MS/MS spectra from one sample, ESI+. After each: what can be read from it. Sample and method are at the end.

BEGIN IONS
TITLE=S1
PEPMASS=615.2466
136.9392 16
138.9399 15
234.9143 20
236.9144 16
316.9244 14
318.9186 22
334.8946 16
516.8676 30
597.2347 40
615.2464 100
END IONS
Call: The ion is C33H35N4O8+. This scan alone may not settle the call. It comes off at 24 s.

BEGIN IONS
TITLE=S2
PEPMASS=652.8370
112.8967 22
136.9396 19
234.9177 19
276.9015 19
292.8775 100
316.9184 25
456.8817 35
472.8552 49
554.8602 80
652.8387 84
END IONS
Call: Likely inorganic or metal-containing ion. Estimated probability 0.80. It comes off at 26 s.

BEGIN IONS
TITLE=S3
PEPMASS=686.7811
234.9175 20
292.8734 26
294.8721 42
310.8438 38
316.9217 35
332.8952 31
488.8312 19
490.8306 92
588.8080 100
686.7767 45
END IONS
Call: Likely inorganic or metal-containing ion. Estimated probability 0.80. It comes off at 26 s.

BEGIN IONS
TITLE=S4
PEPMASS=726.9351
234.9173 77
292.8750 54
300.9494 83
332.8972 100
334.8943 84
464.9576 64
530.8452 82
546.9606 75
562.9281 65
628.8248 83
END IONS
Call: Probably not a sample metabolite as such: salt cluster ion, C14H24O18PNa6K2+. This scan alone may not settle the call. Estimated probability 0.90. It comes off at 26 s.

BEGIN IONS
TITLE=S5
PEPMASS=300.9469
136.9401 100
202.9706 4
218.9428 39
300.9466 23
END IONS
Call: Likely inorganic or metal-containing ion. Estimated probability 0.80. It comes off at 28 s.

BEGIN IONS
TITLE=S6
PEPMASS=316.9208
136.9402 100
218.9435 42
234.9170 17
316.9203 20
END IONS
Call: Probably not a sample metabolite as such: salt cluster ion, C4H9O8PNaK2+. Estimated probability 0.97. It comes off at 28 s.

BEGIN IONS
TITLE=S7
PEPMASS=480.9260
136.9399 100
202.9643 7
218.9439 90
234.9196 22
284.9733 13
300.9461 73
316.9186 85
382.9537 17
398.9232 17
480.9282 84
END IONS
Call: Likely inorganic or metal-containing ion. Estimated probability 0.80. It comes off at 28 s.

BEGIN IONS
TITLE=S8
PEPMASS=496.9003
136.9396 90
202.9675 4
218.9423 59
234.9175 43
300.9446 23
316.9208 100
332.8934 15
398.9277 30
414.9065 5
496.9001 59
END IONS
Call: Likely inorganic or metal-containing ion. Estimated probability 0.80. It comes off at 28 s.

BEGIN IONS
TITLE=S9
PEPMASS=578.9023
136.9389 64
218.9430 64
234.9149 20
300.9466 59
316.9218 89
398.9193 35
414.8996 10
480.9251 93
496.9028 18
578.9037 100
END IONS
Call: Likely inorganic or metal-containing ion. Estimated probability 0.80. It comes off at 28 s.

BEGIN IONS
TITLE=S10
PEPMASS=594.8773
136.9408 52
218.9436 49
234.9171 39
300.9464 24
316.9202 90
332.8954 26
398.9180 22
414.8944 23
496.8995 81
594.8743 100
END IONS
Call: Likely inorganic or metal-containing ion. Estimated probability 0.80. It comes off at 29 s.

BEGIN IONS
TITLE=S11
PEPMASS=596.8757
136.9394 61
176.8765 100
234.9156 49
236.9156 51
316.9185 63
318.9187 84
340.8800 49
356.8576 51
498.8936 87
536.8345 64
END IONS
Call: Likely inorganic or metal-containing ion. Estimated probability 0.80. It comes off at 29 s.

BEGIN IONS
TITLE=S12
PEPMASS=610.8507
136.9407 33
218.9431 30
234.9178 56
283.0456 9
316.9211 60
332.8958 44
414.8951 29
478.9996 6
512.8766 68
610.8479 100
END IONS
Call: Likely inorganic or metal-containing ion. Estimated probability 0.80. It comes off at 29 s.

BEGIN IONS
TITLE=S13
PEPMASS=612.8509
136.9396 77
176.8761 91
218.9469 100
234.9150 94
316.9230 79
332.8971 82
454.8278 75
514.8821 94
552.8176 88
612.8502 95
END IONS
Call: Likely inorganic or metal-containing ion. Estimated probability 0.80. It comes off at 29 s.

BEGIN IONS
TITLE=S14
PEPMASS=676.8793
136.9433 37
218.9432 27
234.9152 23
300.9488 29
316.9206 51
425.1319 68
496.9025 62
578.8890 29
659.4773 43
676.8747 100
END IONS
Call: Likely inorganic or metal-containing ion. This scan alone may not settle the call. Estimated probability 0.76. It comes off at 30 s.

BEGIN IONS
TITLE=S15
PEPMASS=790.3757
105.0724 6
267.1201 4
387.1802 100 C22H27O6+
404.2096 40 C22H30NO6+
415.2048 10 C31H27O+
415.2170 5 C17H35O11+
432.2536 12 C28H34NO3+
454.1747 7 C21H28NO10+
790.3719 17
END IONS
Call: Ion formula probably C44H56NO12+. Another ion of the same compound would help confirm this. Estimated probability 0.61. It comes off at 37 s.

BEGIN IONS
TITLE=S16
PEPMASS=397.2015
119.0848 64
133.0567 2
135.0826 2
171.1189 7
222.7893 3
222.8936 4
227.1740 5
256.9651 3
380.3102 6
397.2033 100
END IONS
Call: The ion is C24H29O5+. This scan alone may not settle the call. It comes off at 38 s.

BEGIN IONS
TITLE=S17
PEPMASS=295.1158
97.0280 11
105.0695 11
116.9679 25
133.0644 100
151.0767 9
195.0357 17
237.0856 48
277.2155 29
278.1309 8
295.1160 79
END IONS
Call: Losses from the precursor: C6H10O5 to 133.0644. By mass alone: 151.0767 C9H11O2+, 105.0695 C8H9+. Formula: undetermined. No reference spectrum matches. It comes off at 44 s.

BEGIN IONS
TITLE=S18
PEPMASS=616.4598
59.0508 1
145.1219 1 C8H17O2+
159.1372 4
175.1311 1
203.1647 2 C11H23O3+
233.1742 1 C12H25O4+
249.1756 1
557.1672 6
599.4346 11 C30H63O11+ (NH3 lost)
616.4631 100 C30H66NO11+ (precursor)
END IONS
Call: Tentatively PPG (10), CC(O)COC(C)COC(C)COC(C)COC(C)COC(C)COC(C)COC(C)COC(C)COC(C)CO or a related isomer (C30H62O11, [M+NH4]+). This scan alone may not settle the call. Estimated probability 0.55. It comes off at 47 s.
Ranked candidates for C30H62O11 [M+NH4]+: PPG (10), CC(O)COC(C)COC(C)COC(C)COC(C)COC(C)COC(C)COC(C)COC(C)COC(C)CO, p=0.36; CC(O)COC(C)COC(C)COC(C)COC(C)COCC(C)OCC(C)OCC(C)OCC(C)OCC(C)O, p=0.06; something else, p=0.58

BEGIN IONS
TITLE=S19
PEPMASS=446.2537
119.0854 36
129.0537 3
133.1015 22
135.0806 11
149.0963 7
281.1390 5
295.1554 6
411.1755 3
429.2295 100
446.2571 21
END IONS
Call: Losses from the precursor: NH3 to 429.2295. Formula candidates: C25H36NO6+ 0.69. The first would be C25H32O6 as [M+NH4]+. Under C25H36NO6+: assigned ions: 429.2295 C25H33O6+, 295.1554 C16H23O5+, 281.1390 C15H21O5+, 149.0963 C10H13O+, 135.0806 C9H11O+, 133.1015 C10H13+, 119.0854 C9H11+. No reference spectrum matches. It comes off at 48 s.

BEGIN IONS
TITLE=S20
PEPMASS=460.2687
107.0861 4
119.0858 74 C9H11+
135.0804 24 C9H11O+
281.1379 14 C15H21O5+ (C11H17NO lost)
295.1179 3
415.2126 100 C24H31O6+ (C2H7N lost)
443.2036 4
460.2698 88 C26H38NO6+ (precursor)
END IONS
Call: Ion formula probably C26H38NO6+. Estimated probability 0.59. It comes off at 48 s.

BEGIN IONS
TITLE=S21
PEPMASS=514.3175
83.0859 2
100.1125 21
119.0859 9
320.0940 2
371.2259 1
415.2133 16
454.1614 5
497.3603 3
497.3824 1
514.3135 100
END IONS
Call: By mass alone: 119.0859 C9H11+, 100.1125 C6H14N+, 83.0859 C6H11+. Formula candidates: C27H48NO6S+ 0.27. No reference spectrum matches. It comes off at 49 s.

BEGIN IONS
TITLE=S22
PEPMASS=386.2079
83.0505 9
175.0154 5 C6H8O4P+
257.0580 10 C11H14O5P+ (C8H19N lost)
313.1204 96 C15H22O5P+ (C4H11N lost)
369.1834 100 C19H30O5P+ (NH3 lost)
386.2111 12 C19H33NO5P+ (precursor)
END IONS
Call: Ion formula probably C19H33NO5P+. Estimated probability 0.57. It comes off at 51 s.

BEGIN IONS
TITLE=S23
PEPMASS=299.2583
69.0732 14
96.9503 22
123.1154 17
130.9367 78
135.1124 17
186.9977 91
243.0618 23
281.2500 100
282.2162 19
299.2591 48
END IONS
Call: Ion formula probably C18H35O3+. This scan alone may not settle the call. It comes off at 56 s.

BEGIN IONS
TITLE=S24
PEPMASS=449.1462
147.1155 6
163.0050 3
260.9926 10 C5H11O8P2+ (C14H20 lost)
337.0194 38
393.0847 86 C15H23O8P2+ (C4H8 lost)
440.3196 7
449.1477 100 C19H31O8P2+ (precursor)
END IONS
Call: Ion formula probably C19H31O8P2+. This scan alone may not settle the call. Estimated probability 0.68. It comes off at 56 s.
Ranked candidates for C19H30O8P2 [M+H]+: CC(C)(C)c1ccc(OP2(=O)OCC3(COP(=O)(O)OC3)CO2)c(C(C)(C)C)c1, p=0.32; something else, p=0.68

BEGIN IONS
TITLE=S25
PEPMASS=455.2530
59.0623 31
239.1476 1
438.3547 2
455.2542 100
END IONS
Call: The ion is C26H35N2O5+. Another ion of the same compound would help confirm this. It comes off at 56 s.

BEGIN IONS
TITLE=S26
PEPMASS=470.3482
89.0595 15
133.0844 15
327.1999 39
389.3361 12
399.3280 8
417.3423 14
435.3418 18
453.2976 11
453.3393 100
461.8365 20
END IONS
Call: Ion formula probably C26H48NO6+. This scan alone may not settle the call. It comes off at 57 s.

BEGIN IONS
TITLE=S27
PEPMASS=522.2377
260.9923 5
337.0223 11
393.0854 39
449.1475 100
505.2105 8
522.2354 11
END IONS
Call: Formula candidates: C23H40NO10S+ 0.32. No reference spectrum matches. It comes off at 57 s.

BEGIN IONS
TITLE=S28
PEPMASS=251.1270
57.0331 4
79.0560 4
105.0709 23 C8H9+ (C6H10O4 lost)
107.0803 7
133.0642 100 C9H9O+ (C5H10O3 lost)
149.0220 20
177.0509 6
251.1255 31 C14H19O4+ (precursor)
END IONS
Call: Likely formula C14H18O4 ([M+H]+, ion C14H19O4+). Class: Benzene and substituted derivatives. Estimated probability 0.81. It comes off at 58 s.

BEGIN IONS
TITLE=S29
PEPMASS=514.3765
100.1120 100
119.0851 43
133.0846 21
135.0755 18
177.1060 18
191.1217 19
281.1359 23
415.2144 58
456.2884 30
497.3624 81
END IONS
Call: By mass alone: 119.0851 C9H11+, 100.1120 C6H14N+. Formula: undetermined. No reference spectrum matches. It comes off at 59 s.

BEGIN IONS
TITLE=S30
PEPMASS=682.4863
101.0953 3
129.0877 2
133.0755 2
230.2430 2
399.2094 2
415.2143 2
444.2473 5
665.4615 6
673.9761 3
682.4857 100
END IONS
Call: Losses from the precursor: NH3 to 665.4615. Formula: undetermined. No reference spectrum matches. It comes off at 60 s.

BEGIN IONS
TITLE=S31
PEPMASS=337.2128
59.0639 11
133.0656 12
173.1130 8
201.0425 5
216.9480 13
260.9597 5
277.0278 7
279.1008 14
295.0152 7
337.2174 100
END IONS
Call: Ion formula probably C18H34KO3+. Another ion of the same compound would help confirm this. It comes off at 61 s.

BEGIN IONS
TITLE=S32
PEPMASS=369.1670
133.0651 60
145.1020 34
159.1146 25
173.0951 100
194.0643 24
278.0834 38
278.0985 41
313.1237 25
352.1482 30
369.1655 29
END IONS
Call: By mass alone: 145.1020 C11H13+. Formula: undetermined. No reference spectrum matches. It comes off at 61 s.

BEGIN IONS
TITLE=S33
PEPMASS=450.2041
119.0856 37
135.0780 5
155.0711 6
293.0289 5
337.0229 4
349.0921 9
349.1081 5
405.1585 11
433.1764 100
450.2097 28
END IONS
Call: By mass alone: 155.0711 C8H11O3+, 119.0856 C9H11+. Formula: undetermined. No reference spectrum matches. It comes off at 62 s.

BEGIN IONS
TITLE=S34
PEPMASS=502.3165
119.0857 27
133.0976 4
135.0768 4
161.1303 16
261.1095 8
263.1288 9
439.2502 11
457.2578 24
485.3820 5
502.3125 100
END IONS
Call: By mass alone: 119.0857 C9H11+. Formula: undetermined. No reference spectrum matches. It comes off at 62 s.

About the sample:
Sample origin: Homo sapiens
Study design: Serum from breast cancer patients was profiled by untargeted metabolomics and lipidomics before and after 3 months of aromatase inhibitor therapy. Half of the patients stopped treatment within 6 months because of arthralgia; the other half stayed on therapy for at least 24 months without significant arthralgia. The aim is to find the effects of therapy and profile changes linked to symptoms.
Run details: clinical group: stopped therapy within 6 months due to arthralgia; treatment: aromatase inhibitor therapy; time: 3 months; method: positive mode; material: serum
Project: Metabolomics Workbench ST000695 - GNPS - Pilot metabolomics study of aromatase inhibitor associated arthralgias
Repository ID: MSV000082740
